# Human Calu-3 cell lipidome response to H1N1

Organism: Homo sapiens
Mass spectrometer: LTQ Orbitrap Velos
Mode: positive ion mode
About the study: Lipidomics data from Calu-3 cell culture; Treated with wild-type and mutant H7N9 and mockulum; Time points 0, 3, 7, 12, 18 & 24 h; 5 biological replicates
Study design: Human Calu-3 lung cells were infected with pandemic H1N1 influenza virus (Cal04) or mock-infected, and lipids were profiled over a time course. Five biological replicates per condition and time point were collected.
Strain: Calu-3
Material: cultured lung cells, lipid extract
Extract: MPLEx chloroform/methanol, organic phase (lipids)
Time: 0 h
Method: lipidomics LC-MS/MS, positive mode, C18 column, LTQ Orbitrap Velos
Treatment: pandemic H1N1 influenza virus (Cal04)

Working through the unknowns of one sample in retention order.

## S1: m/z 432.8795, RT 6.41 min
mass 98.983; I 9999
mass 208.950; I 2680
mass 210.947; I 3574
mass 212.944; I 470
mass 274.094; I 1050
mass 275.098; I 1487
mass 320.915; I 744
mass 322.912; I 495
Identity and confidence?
Reads as inorganic or metal-containing ion. (p = 0.80)

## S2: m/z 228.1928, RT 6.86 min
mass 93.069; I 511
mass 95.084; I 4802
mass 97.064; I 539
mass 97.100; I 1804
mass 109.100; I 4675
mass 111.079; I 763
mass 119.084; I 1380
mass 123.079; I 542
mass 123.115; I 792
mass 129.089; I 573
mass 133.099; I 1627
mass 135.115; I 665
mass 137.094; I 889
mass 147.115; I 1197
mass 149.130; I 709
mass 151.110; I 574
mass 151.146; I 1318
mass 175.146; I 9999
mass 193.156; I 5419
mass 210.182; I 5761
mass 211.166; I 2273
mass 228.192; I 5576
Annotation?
Precursor loses NH3 to 211.166, H2O to 210.182, H2O + NH3 to 193.156.

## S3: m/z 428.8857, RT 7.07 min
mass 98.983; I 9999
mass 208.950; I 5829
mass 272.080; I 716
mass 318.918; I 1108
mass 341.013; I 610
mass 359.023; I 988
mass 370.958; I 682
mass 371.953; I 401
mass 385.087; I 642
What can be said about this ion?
Reads as inorganic or metal-containing ion. (p = 0.80)

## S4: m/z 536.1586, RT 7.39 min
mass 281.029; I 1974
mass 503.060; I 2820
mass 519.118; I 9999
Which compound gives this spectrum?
Reads as siloxane background ion. This scan alone may not settle the call. (p = 0.93)

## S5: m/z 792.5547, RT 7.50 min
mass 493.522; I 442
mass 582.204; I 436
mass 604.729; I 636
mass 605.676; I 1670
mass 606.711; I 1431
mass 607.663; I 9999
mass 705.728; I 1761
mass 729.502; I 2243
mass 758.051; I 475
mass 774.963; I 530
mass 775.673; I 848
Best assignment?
Tentative composition C45H79NO8P+. Much of the strong signal is not assigned to this ion.

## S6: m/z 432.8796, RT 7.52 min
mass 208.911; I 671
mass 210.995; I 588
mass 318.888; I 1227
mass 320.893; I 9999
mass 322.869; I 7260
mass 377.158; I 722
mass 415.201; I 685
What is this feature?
Reads as inorganic or metal-containing ion. This scan alone may not settle the call. (p = 0.78)

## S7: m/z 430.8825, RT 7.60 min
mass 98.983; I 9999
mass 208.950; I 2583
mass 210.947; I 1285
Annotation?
Reads as inorganic or metal-containing ion. (p = 0.80)

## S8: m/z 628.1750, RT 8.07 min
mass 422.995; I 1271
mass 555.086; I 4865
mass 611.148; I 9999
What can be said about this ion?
Precursor loses NH3 to 611.148. Candidate ion formulas, none certain: C27H31N3NaO13+ (90% of fragment height); C29H30N3O13+ (89% of fragment height). The first would be C27H31N3O13 as [M+Na]+. If C27H31N3NaO13+: fragment formulas: 611.148 C27H28N2NaO13+, 555.086 C23H20N2NaO13+.
